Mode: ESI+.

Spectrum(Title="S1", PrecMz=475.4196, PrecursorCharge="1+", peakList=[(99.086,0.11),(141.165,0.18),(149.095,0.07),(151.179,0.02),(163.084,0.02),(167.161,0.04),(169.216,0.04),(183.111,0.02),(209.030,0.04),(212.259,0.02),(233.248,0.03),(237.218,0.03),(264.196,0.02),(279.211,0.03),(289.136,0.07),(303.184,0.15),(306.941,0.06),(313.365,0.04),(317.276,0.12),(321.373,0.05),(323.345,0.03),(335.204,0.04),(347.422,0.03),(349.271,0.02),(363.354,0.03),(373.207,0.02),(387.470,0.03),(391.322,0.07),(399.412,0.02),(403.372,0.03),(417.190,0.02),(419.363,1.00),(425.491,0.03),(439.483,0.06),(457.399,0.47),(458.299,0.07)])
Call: Tentative composition C31H55O3+. A better scan would help confirm this. Much of the strong signal is not assigned to this ion. Observed at 68.3 min.

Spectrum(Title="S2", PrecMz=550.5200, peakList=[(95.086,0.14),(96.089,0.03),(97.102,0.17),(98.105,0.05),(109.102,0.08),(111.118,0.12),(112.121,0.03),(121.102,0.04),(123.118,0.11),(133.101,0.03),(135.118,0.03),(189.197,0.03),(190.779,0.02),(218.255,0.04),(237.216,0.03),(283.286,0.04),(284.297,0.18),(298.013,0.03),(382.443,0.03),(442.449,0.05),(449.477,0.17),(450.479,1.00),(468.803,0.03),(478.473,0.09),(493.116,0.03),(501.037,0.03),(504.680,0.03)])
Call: Fragments with one fitting formula: 123.118 C9H15+, 111.118 C8H15+, 109.102 C8H13+, 97.102 C7H13+, 95.086 C7H11+. Formula: undetermined. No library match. Observed at 68.4 min.

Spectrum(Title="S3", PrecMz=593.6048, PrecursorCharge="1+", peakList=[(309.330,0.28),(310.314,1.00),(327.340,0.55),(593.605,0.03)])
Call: Fragments: 327.340 C20H43N2O+, 310.314 C20H40NO+, 309.330 C20H41N2+. Likely CCCCCCCCCCCCCCCCCC(=O)NCCNC(=O)CCCCCCCCCCCCCCCCC or a close isomer (C38H76N2O2, [M+H]+). Class: Fatty Acyls. Confidence 0.75. Observed at 68.4 min.
Candidates for C38H76N2O2 [M+H]+, with the chance of each: CCCCCCCCCCCCCCCCCC(=O)NCCNC(=O)CCCCCCCCCCCCCCCCC: 0.75; other: 0.25

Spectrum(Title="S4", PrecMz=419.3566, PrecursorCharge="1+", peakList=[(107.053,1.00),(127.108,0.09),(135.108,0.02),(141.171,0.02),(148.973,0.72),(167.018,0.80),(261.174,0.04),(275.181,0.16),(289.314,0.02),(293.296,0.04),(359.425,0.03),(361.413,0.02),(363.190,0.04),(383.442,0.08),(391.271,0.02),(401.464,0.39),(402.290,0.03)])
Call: Ion formula C27H47O3+; adduct and structure open. A better scan would help confirm this. Much of the strong signal is not assigned to this ion. Observed at 68.4 min.

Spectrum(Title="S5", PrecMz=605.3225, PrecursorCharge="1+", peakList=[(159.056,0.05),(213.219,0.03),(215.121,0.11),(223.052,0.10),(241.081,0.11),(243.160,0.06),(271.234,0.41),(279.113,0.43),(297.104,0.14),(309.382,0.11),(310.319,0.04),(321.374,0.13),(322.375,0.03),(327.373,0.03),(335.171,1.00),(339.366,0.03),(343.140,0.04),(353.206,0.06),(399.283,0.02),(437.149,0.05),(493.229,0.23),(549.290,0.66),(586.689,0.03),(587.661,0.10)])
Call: Likely formula C33H50O6P2 ([M+H]+, ion C33H51O6P2+). A better scan would help confirm this. Confidence 0.76. Observed at 68.5 min.
Candidates for C33H50O6P2 [M+H]+, with the chance of each: Bis (2,4-di-tert-butylphenyl) pentaerythritol diphosphite, CC(C)(C)c1ccc(OP2OCC3(CO2)COP(Oc2ccc(C(C)(C)C)cc2C(C)(C)C)OC3)c(C(C)(C)C)c1: 0.37; CC(C)(C)c1cccc(C(C)(C)C)c1OP1OCC2(CO1)COP(Oc1c(C(C)(C)C)cccc1C(C)(C)C)OC2: 0.05; CC(C)(C)c1ccc(OP2COC3(CO2)COP(Oc2ccc(C(C)(C)C)cc2C(C)(C)C)OC3)c(C(C)(C)C)c1: 0.03; other: 0.55

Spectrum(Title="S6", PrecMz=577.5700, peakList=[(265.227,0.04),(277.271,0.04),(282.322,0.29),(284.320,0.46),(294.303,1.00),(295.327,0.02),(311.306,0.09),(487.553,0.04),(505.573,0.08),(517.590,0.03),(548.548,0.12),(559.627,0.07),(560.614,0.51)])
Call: Ion formula C37H73N2O2+; adduct and structure open. A better scan would help confirm this. Observed at 68.5 min.

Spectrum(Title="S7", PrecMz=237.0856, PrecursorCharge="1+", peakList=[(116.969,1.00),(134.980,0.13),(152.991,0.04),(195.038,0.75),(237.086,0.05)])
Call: Reads as calcium adduct ion (CaC8H21O3S+). Confidence 0.93. Observed at 68.5 min.

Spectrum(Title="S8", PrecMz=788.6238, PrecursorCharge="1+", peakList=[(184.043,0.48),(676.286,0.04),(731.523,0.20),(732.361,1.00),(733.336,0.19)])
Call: Tentative composition C44H87NO8P+. Much of the strong signal is not assigned to this ion. Observed at 68.6 min.

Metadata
Organism: Mus musculus
Acquired on: LTQ Orbitrap Velos
Study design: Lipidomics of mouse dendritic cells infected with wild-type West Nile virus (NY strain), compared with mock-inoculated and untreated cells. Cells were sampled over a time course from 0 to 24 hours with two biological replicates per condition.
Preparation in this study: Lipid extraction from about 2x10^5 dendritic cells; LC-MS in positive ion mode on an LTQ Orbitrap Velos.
Treatment: untreated
Method: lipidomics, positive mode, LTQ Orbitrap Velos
Material: dendritic cells
Time: 0 h
Project: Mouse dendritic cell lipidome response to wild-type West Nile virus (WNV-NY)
